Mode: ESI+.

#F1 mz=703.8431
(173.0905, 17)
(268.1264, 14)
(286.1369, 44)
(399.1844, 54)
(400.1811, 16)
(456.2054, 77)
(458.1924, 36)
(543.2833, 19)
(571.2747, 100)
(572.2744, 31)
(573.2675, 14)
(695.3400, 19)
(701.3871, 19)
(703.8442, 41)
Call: Fragments with one fitting formula: 173.0905 C7H13N2O3+. Retention time: 3.1 min.

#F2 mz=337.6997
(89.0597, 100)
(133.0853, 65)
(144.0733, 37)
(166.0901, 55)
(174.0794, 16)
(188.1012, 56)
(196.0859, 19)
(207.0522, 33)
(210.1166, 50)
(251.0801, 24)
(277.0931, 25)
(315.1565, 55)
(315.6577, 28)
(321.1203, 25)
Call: Fragments with one fitting formula: 133.0853 C6H13O3+, 89.0597 C4H9O2+. Commonly read as 133.0853 (polyethylene glycol unit), 89.0597 (polyethylene glycol unit), though other structures fit. Retention time: 3.2 min.

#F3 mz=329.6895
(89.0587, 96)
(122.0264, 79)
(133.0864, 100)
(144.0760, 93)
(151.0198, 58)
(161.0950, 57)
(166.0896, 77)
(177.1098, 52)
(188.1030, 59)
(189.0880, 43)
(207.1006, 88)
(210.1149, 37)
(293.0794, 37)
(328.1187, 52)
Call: Fragments with one fitting formula: 89.0587 C4H9O2+. Commonly read as 89.0587 (polyethylene glycol unit), though other structures fit. Retention time: 3.2 min.

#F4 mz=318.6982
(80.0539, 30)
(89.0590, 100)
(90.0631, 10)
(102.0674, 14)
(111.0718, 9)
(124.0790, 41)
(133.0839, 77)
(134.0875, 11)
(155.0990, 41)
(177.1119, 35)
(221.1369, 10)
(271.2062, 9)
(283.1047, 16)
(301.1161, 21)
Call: Fragments with one fitting formula: 89.0590 C4H9O2+. Commonly read as 89.0590 (polyethylene glycol unit), though other structures fit. Retention time: 3.2 min.

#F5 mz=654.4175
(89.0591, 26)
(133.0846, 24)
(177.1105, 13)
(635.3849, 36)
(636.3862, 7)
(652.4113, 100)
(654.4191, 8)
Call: Tentatively HO-PEG14-OH, OCCOCCOCCOCCOCCOCCOCCOCCOCCOCCOCCOCCOCCOCCO (C28H58O15, [M+NH4]+). The selected precursor is its M+2 isotope peak. Retention time: 3.2 min.

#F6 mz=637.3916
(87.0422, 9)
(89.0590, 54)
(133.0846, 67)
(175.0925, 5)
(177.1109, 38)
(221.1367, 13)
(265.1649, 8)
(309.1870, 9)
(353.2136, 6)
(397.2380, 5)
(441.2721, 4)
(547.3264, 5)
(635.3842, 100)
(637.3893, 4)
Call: Tentative composition C28H59O15+. The selected precursor is its M+2 isotope peak. Retention time: 3.2 min.

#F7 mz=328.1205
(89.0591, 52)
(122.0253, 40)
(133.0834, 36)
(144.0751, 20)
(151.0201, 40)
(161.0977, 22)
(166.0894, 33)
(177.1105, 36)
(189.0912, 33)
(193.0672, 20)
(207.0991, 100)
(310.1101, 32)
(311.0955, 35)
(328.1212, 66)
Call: Composition C15H22NO5S+; not identified further. This scan alone may not settle the call. Retention time: 3.2 min.

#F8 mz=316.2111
(89.0589, 92) C4H9O2+
(90.0663, 13)
(121.0629, 13)
(124.0565, 16)
(124.0800, 12)
(133.0847, 94) C6H13O3+
(155.1099, 18)
(168.0268, 13)
(177.1123, 41)
(192.1175, 12)
(193.0504, 13)
(252.1919, 39)
(270.2040, 100) C15H28NO3+ (loss of CH2O2)
(316.2088, 46) C16H30NO5+ precursor
Call: Tentative composition C16H30NO5+. Retention time: 3.2 min.

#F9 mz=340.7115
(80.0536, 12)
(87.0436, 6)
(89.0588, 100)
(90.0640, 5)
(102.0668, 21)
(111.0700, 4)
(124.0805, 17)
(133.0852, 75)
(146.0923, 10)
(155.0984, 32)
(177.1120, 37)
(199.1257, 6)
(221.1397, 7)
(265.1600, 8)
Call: Fragments with one fitting formula: 89.0588 C4H9O2+, 87.0436 C4H7O2+. Commonly read as 89.0588 (polyethylene glycol unit), though other structures fit. Retention time: 3.2 min.

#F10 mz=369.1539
(85.0274, 8) C4H5O2+
(103.0379, 8) C4H7O3+
(113.0198, 6)
(123.0428, 18) C7H7O2+
(133.0638, 6) C9H9O+
(141.0177, 26) C6H5O4+
(151.0742, 30) C9H11O2+
(152.0801, 4)
(159.0286, 7) C6H7O5+
(165.0885, 17)
(175.0719, 6)
(193.1213, 100) C12H17O2+
(194.1227, 8)
(369.1537, 33) C18H25O8+ precursor
Call: Tentative composition C18H25O8+. Retention time: 3.2 min.

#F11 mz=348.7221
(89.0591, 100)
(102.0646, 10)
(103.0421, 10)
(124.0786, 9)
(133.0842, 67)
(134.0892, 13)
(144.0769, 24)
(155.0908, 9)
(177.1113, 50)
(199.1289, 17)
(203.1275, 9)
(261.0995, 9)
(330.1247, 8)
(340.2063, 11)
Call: Fragments with one fitting formula: 89.0591 C4H9O2+. Commonly read as 89.0591 (polyethylene glycol unit), though other structures fit. Retention time: 3.2 min.

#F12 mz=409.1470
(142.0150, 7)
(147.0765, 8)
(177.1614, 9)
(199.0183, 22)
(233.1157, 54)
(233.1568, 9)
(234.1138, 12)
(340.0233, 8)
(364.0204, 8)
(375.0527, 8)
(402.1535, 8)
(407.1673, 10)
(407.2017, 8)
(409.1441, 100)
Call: Ranked ion formulas (unconfirmed): C20H24F2N2O3P+ 0.90. The first would be C20H23F2N2O3P as [M+H]+. Retention time: 3.3 min.

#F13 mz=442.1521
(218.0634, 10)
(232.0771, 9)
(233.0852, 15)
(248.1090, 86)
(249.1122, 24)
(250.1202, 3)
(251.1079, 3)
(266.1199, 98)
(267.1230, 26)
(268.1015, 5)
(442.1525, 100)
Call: Mass differences fit C6H8O6 to 266.1199. Ranked ion formulas (unconfirmed): C20H28NO8S+ 0.63. Assuming C20H28NO8S+: main product ions: 268.1015 C9H18NO8+, 266.1199 C14H20NO2S+, 248.1090 C14H18NOS+, 232.0771 C13H14NOS+, 218.0634 C12H12NOS+. Retention time: 3.3 min.

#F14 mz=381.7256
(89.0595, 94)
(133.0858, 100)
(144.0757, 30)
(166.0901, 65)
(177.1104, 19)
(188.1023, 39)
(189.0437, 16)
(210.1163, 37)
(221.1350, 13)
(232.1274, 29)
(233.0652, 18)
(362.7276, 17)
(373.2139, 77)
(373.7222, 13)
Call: Fragments with one fitting formula: 144.0757 C5H10N3O2+, 133.0858 C6H13O3+, 89.0595 C4H9O2+. Commonly read as 133.0858 (polyethylene glycol unit), 89.0595 (polyethylene glycol unit), though other structures fit. Retention time: 3.3 min.

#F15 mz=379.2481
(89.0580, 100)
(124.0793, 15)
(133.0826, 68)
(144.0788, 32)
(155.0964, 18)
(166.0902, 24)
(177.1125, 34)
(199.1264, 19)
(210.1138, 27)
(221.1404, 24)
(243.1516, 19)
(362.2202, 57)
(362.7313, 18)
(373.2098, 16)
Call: Tentative composition C22H35O5+. This scan alone may not settle the call. Some main peaks are unassigned, so the spectrum may be mixed. Retention time: 3.3 min.

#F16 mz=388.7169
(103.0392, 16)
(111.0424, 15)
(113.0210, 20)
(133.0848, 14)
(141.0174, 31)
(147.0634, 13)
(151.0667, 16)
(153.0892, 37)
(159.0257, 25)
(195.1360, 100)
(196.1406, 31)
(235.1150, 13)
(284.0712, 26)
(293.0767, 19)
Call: Fragments with one fitting formula: 103.0392 C4H7O3+. Retention time: 3.3 min.

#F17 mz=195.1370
(107.0506, 4)
(111.0433, 43) C6H7O2+ (loss of C6H12)
(121.0404, 3)
(137.0587, 13) C8H9O2+ (loss of C4H10)
(151.0732, 20)
(153.0894, 100) C9H13O2+ (loss of C3H6)
(154.0927, 8)
(163.0872, 10)
(195.1364, 14) C12H19O2+ precursor
Call: Tentative composition C12H19O2+. This ion alone may not settle the call. Retention time: 3.3 min.

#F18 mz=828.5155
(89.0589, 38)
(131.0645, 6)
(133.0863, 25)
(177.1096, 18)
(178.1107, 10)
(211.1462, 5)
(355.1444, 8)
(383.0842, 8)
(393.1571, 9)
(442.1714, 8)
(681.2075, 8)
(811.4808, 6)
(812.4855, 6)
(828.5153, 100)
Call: Likely OCCOCCOCCOCCOCCOCCOCCOCCOCCOCCOCCOCCOCCOCCOCCOCCOCCOCCO (C36H74O19, [M+NH4]+). Retention time: 3.4 min.

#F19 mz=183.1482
(141.9595, 3)
(156.1376, 100) C9H18NO+ (loss of HCN)
(157.1414, 10)
(159.9706, 4)
(183.1470, 41) C10H19N2O+ precursor
Call: Likely formula C10H18N2O ([M+H]+, ion C10H19N2O+). This scan alone may not settle the call. Retention time: 3.4 min.

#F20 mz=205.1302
(117.0660, 3)
(119.0806, 3)
(146.0822, 3)
(159.0777, 9) C9H12NaO+ (loss of CH6N2)
(178.1188, 15) C9H17NNaO+ (loss of HCN)
(179.1245, 3)
(188.0669, 3)
(196.1282, 12)
(205.1306, 100) C10H18N2NaO+ precursor
Call: Composition C10H18N2NaO+; not identified further. This scan alone may not settle the call. Retention time: 3.4 min.

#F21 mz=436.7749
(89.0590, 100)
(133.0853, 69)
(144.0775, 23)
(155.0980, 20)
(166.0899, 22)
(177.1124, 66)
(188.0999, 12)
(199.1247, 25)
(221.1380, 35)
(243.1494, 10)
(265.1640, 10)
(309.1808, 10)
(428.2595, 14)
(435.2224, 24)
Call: Fragments with one fitting formula: 133.0853 C6H13O3+, 89.0590 C4H9O2+. Commonly read as 133.0853 (polyethylene glycol unit), 89.0590 (polyethylene glycol unit), though other structures fit. Retention time: 3.4 min.

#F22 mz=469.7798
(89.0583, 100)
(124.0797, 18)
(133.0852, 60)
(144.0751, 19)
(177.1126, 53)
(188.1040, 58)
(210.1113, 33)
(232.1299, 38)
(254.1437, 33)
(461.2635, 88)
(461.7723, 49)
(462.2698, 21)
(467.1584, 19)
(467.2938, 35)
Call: Fragments with one fitting formula: 144.0751 C5H10N3O2+, 89.0583 C4H9O2+. Commonly read as 89.0583 (polyethylene glycol unit), though other structures fit. Retention time: 3.5 min.

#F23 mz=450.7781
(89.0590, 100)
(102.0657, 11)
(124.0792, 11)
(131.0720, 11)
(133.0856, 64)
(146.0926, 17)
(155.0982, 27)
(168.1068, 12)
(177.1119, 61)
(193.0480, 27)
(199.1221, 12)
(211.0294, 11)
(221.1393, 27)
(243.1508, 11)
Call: Fragments with one fitting formula: 133.0856 C6H13O3+, 89.0590 C4H9O2+. Commonly read as 133.0856 (polyethylene glycol unit), 89.0590 (polyethylene glycol unit), though other structures fit. Retention time: 3.5 min.

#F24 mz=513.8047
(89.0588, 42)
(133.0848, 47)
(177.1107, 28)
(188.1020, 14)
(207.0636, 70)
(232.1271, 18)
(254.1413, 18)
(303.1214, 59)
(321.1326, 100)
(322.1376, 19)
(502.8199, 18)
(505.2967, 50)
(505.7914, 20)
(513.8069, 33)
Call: Fragments with one fitting formula: 89.0588 C4H9O2+. Commonly read as 89.0588 (polyethylene glycol unit), though other structures fit. Retention time: 3.6 min.

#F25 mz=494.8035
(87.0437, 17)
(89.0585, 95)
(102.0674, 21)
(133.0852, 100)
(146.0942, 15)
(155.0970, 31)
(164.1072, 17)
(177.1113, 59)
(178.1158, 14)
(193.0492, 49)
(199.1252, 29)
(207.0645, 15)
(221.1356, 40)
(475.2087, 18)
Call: Fragments with one fitting formula: 133.0852 C6H13O3+, 89.0585 C4H9O2+, 87.0437 C4H7O2+. Commonly read as 133.0852 (polyethylene glycol unit), 89.0585 (polyethylene glycol unit), though other structures fit. Retention time: 3.6 min.

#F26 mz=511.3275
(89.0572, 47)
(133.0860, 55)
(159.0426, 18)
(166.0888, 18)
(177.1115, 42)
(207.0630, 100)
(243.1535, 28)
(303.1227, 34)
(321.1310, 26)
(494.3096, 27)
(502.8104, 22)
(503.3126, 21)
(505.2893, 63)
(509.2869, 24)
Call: Tentative composition C28H47O8+. This scan alone may not settle the call. Some main peaks are unassigned, so the spectrum may be mixed. Retention time: 3.6 min.

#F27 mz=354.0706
(89.0630, 8)
(108.0445, 8)
(110.0587, 18) C6H8NO+
(124.0361, 12)
(126.0535, 21) C6H8NO2+ from *c1[nH]ccc(=O)c1OC
(132.9783, 7) C4HF2NS+•
(138.0554, 56) C4H9FNO3+
(139.0621, 11) C7H9NO2+•
(155.0994, 10)
(170.0256, 56) C7H8NO2S+ from *SCc1[nH]ccc(=O)c1OC
(185.0530, 33) C8H10FN2S+
(286.0056, 9)
(330.8076, 9)
(354.0700, 100) C15H14F2N3O3S+ precursor
Call: Likely 4'-O-Demethyl pantoprazole sulfide, COc1c(CSc2nc3ccc(OC(F)F)cc3[nH]2)[nH]ccc1=O (C15H13F2N3O3S, [M+H]+). Retention time: 3.6 min.
Chance of each structure for C15H13F2N3O3S [M+H]+: 4'-O-Demethyl pantoprazole sulfide, COc1c(CSc2nc3ccc(OC(F)F)cc3[nH]2)[nH]ccc1=O (0.87); not listed (0.13)

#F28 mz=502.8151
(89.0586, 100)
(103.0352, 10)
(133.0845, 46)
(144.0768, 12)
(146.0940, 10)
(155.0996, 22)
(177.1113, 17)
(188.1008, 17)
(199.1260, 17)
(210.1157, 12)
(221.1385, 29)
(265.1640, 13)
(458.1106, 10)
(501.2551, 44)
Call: Fragments with one fitting formula: 89.0586 C4H9O2+. Commonly read as 89.0586 (polyethylene glycol unit), though other structures fit. Retention time: 3.6 min.

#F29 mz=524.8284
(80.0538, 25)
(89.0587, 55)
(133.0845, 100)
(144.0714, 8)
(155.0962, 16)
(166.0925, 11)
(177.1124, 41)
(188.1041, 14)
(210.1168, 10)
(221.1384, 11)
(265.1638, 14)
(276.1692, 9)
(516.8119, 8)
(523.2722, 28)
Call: Fragments with one fitting formula: 89.0587 C4H9O2+. Commonly read as 89.0587 (polyethylene glycol unit), though other structures fit. Retention time: 3.6 min.

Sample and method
Organism or sample type: Homo sapiens
Mass spectrometer: maXis
Study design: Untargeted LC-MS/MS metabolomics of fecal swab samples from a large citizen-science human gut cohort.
Material: feces
Extract: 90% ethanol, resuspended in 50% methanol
Data set: AmericanGut3K dataset
MassIVE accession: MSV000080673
